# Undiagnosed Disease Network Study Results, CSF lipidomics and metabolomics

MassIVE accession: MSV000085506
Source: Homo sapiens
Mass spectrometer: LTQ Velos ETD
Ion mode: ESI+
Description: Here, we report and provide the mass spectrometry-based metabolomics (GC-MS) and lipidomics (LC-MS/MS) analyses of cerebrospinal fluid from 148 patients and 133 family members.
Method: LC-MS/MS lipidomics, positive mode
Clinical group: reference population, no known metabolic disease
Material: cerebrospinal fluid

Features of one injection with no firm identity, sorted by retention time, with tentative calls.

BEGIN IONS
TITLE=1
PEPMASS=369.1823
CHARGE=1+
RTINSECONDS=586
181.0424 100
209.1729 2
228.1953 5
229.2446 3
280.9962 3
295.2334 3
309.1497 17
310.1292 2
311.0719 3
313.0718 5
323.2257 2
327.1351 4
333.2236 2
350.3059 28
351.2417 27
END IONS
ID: Tentative composition C20H30ClO4+.
Peaks:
  181.0424 = C10H10ClO+

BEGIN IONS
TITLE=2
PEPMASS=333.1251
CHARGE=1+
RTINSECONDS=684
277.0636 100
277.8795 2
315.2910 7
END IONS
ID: Candidate ion formulas, none certain: C18H22O4P+ 0.40; C19H22ClO3+ 0.12. Precursor loses C4H8 to 277.0636.

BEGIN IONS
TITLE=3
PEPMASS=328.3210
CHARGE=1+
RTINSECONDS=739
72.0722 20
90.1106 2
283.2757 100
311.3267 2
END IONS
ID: Composition C20H42NO2+; not identified further. A better scan would help confirm this. Some main peaks are unassigned, so the spectrum may be mixed.
